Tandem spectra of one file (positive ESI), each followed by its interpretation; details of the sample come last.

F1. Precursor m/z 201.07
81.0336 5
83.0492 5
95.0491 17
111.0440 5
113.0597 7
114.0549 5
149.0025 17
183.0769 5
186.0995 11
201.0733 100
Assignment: By mass alone: 114.0549 C5H8NO2+, 113.0597 C6H9O2+, 111.0440 C6H7O2+, 95.0491 C6H7O+, 83.0492 C5H7O+, 81.0336 C5H5O+. No confident formula. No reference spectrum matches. Observed at 0.9 min.

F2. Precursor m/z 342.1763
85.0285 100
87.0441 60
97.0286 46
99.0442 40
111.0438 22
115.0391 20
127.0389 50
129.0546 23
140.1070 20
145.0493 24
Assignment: By mass alone: 140.1070 C8H14NO+, 129.0546 C6H9O3+, 127.0389 C6H7O3+, 115.0391 C5H7O3+, 99.0442 C5H7O2+, 97.0286 C5H5O2+, 87.0441 C4H7O2+, 85.0285 C4H5O2+. No confident formula. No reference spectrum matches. Observed at 0.9 min.

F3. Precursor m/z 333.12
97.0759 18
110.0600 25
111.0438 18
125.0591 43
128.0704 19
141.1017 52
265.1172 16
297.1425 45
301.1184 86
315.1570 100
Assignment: By mass alone: 110.0600 C6H8NO+, 97.0759 C5H9N2+. No confident formula. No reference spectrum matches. Observed at 0.9 min.

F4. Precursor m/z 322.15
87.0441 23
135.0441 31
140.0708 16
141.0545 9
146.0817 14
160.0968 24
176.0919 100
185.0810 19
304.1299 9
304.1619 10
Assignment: By mass alone: 160.0968 C7H14NO3+, 146.0817 C6H12NO3+, 140.0708 C7H10NO2+, 87.0441 C4H7O2+. No confident formula. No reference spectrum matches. Observed at 1.0 min.

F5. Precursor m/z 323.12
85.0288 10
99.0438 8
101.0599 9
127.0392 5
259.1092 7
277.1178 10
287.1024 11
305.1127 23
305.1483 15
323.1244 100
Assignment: By mass alone: 127.0392 C6H7O3+, 101.0599 C5H9O2+, 85.0288 C4H5O2+. No confident formula. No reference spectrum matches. Observed at 1.0 min.

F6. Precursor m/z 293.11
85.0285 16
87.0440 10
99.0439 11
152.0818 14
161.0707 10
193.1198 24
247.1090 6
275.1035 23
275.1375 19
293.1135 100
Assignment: By mass alone: 87.0440 C4H7O2+, 85.0285 C4H5O2+. No confident formula. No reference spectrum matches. Observed at 1.0 min.

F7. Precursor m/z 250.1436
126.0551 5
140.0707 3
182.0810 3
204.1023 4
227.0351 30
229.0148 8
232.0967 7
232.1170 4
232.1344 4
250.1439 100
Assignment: By mass alone: 140.0707 C7H10NO2+, 126.0551 C6H8NO2+. No confident formula. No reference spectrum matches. Observed at 1.1 min.

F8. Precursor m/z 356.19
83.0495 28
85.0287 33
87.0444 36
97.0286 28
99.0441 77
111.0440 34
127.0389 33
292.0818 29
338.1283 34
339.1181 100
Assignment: By mass alone: 127.0389 C6H7O3+, 111.0440 C6H7O2+, 99.0441 C5H7O2+, 97.0286 C5H5O2+, 87.0444 C4H7O2+, 85.0287 C4H5O2+, 83.0495 C5H7O+. No confident formula. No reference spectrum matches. Observed at 1.1 min.

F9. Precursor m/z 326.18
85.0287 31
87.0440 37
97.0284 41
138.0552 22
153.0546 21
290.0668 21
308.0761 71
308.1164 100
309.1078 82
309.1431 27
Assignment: By mass alone: 153.0546 C8H9O3+, 138.0552 C7H8NO2+, 97.0284 C5H5O2+, 87.0440 C4H7O2+, 85.0287 C4H5O2+. No confident formula. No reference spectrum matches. Observed at 1.1 min.

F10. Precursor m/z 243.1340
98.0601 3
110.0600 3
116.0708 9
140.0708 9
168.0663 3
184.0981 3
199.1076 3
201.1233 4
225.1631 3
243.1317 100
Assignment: By mass alone: 168.0663 C8H10NO3+, 140.0708 C7H10NO2+, 116.0708 C5H10NO2+, 110.0600 C6H8NO+, 98.0601 C5H8NO+. No confident formula. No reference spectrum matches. Observed at 1.3 min.

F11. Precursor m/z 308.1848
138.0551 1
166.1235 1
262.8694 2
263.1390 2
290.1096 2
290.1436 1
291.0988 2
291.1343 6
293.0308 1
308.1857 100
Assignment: By mass alone: 166.1235 C10H16NO+, 138.0551 C7H8NO2+. No confident formula. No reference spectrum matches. Observed at 1.5 min.

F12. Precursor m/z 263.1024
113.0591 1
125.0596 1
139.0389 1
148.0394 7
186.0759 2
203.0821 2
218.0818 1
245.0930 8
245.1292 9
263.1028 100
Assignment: By mass alone: 139.0389 C7H7O3+, 125.0596 C7H9O2+. No confident formula. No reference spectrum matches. Observed at 1.6 min.

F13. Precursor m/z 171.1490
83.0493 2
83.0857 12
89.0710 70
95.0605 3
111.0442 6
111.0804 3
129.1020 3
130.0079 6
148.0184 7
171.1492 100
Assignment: By mass alone: 89.0710 C3H9N2O+, 83.0857 C6H11+. No confident formula. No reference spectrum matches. Observed at 1.7 min.

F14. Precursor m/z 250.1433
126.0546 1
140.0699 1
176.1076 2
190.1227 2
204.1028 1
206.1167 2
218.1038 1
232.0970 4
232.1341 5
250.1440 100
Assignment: No confident formula. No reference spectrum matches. Observed at 1.9 min.

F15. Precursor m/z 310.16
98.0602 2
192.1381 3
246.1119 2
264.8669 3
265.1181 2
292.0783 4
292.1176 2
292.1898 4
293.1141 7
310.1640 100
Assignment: By mass alone: 98.0602 C5H8NO+. No confident formula. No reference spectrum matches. Observed at 2.0 min.

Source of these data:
Source given for the study: environmental samples
Acquired on: Q Exactive
Preparation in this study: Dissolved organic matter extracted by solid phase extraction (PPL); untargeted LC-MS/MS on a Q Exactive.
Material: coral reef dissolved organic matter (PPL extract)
Extract: solid phase extraction PPL
Setting: coral reef incubation experiment
Study: Coral reef DOM - REACTOME Hawaii 2017
Keywords: Coral, Incubation, Marine DOM
